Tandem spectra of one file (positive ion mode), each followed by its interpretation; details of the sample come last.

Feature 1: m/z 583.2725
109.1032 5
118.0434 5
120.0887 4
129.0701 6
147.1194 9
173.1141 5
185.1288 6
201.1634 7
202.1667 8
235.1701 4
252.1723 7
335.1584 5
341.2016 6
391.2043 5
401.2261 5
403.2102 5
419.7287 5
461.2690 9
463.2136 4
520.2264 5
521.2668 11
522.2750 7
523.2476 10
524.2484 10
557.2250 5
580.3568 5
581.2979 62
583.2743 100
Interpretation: Ion formula probably C27H44NaO12+. A better scan would help confirm this. RT 329 s.

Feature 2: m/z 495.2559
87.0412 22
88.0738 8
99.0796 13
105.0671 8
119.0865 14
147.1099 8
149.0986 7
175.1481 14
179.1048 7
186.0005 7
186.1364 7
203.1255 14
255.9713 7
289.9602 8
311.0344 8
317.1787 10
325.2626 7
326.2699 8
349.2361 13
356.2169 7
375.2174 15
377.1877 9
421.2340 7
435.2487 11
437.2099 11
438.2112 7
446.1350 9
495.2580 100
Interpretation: Ion formula probably C24H40NaO9+. A better scan would help confirm this. RT 321 s.

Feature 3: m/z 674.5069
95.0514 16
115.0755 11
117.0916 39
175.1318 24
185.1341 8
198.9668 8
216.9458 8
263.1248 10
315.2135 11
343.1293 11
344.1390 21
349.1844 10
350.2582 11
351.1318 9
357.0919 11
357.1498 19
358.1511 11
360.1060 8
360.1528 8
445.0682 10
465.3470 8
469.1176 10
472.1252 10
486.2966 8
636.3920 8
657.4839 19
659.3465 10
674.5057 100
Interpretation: Ion formula probably C33H72NO12+. A better scan would help confirm this. RT 316 s.

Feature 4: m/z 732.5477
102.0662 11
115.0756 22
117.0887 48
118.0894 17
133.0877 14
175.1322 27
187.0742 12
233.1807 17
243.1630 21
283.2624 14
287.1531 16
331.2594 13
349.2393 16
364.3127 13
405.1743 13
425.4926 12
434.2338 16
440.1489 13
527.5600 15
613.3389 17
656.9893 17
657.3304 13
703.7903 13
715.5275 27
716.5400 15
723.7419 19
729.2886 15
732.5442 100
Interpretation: Ion formula probably C36H78NO13+. A better scan would help confirm this. RT 332 s.

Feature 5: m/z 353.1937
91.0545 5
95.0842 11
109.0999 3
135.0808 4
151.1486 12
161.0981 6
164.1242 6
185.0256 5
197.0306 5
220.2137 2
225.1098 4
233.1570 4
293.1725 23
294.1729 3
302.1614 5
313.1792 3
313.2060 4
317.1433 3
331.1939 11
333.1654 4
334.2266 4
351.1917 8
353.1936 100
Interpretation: Ion formula probably C17H30NaO6+. RT 332 s.

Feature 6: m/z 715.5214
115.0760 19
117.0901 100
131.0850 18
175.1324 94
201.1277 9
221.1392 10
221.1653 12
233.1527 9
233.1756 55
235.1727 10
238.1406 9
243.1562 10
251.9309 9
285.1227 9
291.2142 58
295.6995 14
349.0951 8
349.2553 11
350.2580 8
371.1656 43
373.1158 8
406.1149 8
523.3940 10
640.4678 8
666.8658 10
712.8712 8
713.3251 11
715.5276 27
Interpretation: Likely PPG (12), CC(O)COC(C)COC(C)COC(C)COC(C)COC(C)COC(C)COC(C)COC(C)COC(C)COC(C)COC(C)CO (C36H74O13, [M+H]+). Class: Organooxygen compounds. RT 333 s.
Peaks: 115.0760 = C6H11O2+; 117.0901 = C6H13O2+; 131.0850 = C10H11+; 175.1324 = C9H19O3+; 201.1277 = C14H17O+; 221.1392 = C10H21O5+; 233.1527 = C15H21O2+; 233.1756 = C12H25O4+; 291.2142 = C15H31O5+; 349.0951 = C10H21O13+
Structure candidates for C36H74O13 [M+H]+, most likely first: PPG (12), CC(O)COC(C)COC(C)COC(C)COC(C)COC(C)COC(C)COC(C)COC(C)COC(C)COC(C)COC(C)CO, p=0.83; other, p=0.17

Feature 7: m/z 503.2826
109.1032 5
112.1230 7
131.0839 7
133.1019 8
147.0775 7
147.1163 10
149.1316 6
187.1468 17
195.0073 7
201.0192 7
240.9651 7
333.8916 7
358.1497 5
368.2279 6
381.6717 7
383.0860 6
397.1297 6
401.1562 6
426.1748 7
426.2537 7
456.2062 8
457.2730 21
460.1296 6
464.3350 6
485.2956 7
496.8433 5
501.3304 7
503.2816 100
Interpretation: Small ions: 149.1316 C11H17+, 147.1163 C11H15+, 133.1019 C10H13+. RT 321 s.

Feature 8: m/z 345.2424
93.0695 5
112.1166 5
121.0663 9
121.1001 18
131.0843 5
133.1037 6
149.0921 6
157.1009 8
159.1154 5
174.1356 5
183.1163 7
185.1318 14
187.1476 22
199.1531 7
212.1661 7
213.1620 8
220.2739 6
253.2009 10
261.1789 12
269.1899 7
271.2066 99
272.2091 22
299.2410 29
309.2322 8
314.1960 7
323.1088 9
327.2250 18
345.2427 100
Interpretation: C22H33O3+; most likely C22H32O3 as [M+H]+. No structure assigned. RT 329 s.
Peaks: 93.0695 = C7H9+; 121.1001 = C9H13+; 131.0843 = C10H11+; 157.1009 = C12H13+ loss of C10H20O3; 183.1163 = C14H15+ loss of C8H18O3; 185.1318 = C14H17+ loss of C8H16O3; 187.1476 = C14H19+ loss of C8H14O3; 213.1620 = C16H21+ loss of C6H12O3; 269.1899 = C19H25O+ loss of C3H8O2; 271.2066 = C19H27O+ loss of C3H6O2; 345.2427 = precursor
Structure candidates for C22H32O3 [M+H]+, most likely first: 17beta-hydroxy-5alpha-androst-1-en-3-one propionate, CCC(=O)OC1CCC2C3CCC4CC(=O)C=CC4(C)C3CCC12C, p=0.33; CC(C(=O)O)C1CCC2C3CC(=O)C45CC4CCC5(C)C3CCC12C, p=0.05; CCC(=O)OC1CCC2C3CCC4=CCCC(=O)C4(C)C3CCC12C, p=0.04; other, p=0.58

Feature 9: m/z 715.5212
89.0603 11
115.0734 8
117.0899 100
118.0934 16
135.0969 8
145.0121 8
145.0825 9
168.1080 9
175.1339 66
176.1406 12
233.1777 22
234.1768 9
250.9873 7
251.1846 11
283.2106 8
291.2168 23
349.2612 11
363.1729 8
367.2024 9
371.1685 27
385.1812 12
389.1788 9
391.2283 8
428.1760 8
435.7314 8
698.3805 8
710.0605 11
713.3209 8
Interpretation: [M+H]+ of C36H74O13; best candidate, uncertain: PPG (12), CC(O)COC(C)COC(C)COC(C)COC(C)COC(C)COC(C)COC(C)COC(C)COC(C)COC(C)COC(C)CO. Class: Organooxygen compounds. RT 332 s.
Peaks: 89.0603 = C4H9O2+; 117.0899 = C6H13O2+; 145.0121 = C5H5O5+; 250.9873 = C3H7O13+; 251.1846 = C12H27O5+; 291.2168 = C15H31O5+; 371.1685 = C18H27O8+; 389.1788 = C18H29O9+
Structure candidates for C36H74O13 [M+H]+, most likely first: PPG (12), CC(O)COC(C)COC(C)COC(C)COC(C)COC(C)COC(C)COC(C)COC(C)COC(C)COC(C)COC(C)CO, p=0.52; other, p=0.48

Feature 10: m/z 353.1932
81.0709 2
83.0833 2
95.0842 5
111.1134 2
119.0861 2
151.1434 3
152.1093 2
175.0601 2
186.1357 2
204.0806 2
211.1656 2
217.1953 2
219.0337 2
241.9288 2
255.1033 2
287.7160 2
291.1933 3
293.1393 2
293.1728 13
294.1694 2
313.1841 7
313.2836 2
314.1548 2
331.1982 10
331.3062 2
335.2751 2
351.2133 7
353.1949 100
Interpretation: Ion formula probably C17H30NaO6+. RT 333 s.

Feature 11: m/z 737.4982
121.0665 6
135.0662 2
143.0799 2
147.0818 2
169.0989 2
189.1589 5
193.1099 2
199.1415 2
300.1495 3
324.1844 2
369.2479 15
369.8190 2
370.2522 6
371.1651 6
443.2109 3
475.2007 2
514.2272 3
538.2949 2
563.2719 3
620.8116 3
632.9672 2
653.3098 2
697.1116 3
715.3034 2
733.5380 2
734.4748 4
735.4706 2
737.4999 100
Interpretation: Ion formula probably C36H74NaO13+. This ion alone may not settle the call. RT 331 s.

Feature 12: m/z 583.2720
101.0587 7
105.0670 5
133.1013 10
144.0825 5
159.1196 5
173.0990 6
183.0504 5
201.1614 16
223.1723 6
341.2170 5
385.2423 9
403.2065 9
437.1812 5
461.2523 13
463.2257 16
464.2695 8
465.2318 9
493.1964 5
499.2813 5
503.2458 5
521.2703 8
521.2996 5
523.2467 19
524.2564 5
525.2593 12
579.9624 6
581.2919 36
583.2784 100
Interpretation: Losses from the precursor: C6H12O6 to 403.2065. Small ions: 133.1013 C10H13+. RT 328 s.

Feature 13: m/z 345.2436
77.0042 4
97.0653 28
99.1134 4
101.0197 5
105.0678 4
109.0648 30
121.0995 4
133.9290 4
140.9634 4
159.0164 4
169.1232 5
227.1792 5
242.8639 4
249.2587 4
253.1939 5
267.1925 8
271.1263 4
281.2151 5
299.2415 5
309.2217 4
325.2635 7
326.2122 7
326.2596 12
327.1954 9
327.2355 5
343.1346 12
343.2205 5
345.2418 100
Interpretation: C22H33O3+; most likely C22H32O3 as [M+H]+. No structure assigned. RT 318 s.

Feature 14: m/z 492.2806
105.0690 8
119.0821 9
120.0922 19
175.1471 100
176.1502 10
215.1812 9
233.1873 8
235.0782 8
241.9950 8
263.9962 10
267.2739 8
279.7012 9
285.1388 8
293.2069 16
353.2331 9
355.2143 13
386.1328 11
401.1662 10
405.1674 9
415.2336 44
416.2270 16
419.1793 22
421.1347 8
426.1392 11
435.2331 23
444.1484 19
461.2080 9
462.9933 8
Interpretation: C23H42NO10+; most likely C23H38O10 as [M+NH4]+. No structure assigned. A better scan would help confirm this. RT 327 s.
Peaks: 105.0690 = C8H9+; 120.0922 = C9H12+•; 175.1471 = C13H19+; 353.2331 = C20H33O5+ loss of C3H9NO5; 355.2143 = C22H29NO3+•; 415.2336 = C21H35O8+ loss of C2H7NO2; 416.2270 = C20H34NO8+ loss of C3H8O2

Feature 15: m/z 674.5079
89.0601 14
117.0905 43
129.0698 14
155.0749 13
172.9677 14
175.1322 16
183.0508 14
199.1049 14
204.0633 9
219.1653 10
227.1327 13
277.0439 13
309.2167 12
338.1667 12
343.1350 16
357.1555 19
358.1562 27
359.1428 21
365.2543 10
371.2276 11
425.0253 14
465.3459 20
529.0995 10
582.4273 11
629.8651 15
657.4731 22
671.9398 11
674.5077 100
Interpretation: Composition C33H72NO12+; not identified further. A better scan would help confirm this. RT 317 s.

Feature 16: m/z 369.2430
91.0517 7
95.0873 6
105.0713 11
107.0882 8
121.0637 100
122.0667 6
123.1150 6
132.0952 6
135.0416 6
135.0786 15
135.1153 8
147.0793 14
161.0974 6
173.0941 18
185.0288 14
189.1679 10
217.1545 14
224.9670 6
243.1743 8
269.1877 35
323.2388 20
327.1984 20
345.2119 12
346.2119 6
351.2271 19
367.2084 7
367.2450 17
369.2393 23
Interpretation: Ion formula probably C24H33O3+. A better scan would help confirm this. RT 330 s.

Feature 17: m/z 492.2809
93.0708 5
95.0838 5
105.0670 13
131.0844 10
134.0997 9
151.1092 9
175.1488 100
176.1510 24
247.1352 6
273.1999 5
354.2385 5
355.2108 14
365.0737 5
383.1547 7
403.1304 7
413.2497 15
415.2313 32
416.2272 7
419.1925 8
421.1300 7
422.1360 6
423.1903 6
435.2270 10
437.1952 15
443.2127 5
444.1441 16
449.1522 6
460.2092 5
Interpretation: C23H42NO10+; most likely C23H38O10 as [M+NH4]+. No structure assigned. A better scan would help confirm this. RT 325 s.
Peaks: 131.0844 = C10H11+; 175.1488 = C13H19+; 355.2108 = C19H31O6+ loss of C4H11NO4; 415.2313 = C21H35O8+ loss of C2H7NO2; 416.2272 = C20H34NO8+ loss of C3H8O2; 419.1925 = C19H31O10+ loss of C4H11N

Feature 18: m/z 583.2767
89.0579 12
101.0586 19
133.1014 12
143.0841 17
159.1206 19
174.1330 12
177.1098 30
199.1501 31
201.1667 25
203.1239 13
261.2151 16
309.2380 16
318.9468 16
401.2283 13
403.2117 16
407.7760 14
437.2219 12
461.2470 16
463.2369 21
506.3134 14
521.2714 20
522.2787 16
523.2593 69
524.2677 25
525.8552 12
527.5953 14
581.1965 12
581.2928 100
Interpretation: Ion formula probably C27H44NaO12+. A better scan would help confirm this. RT 327 s.

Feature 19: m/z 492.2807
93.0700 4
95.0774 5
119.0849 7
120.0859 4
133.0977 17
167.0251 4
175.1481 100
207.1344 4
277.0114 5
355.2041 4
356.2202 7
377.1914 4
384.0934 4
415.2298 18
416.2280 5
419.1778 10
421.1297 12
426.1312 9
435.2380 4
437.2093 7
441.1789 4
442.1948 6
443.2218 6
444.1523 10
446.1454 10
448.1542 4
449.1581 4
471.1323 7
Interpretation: C23H42NO10+; most likely C23H38O10 as [M+NH4]+. No structure assigned. A better scan would help confirm this. RT 326 s.
Peaks: 119.0849 = C9H11+; 175.1481 = C13H19+; 356.2202 = C22H30NO3+ loss of CH12O7; 415.2298 = C21H35O8+ loss of C2H7NO2; 416.2280 = C20H34NO8+ loss of C3H8O2

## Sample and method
Organism or sample type: Homo sapiens
Acquired on: maXis
Study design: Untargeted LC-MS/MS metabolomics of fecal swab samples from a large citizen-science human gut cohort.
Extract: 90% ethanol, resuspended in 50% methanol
Clinical group: unhealthy (not otherwise specified)
Material: feces
Project: AmericanGut3K dataset
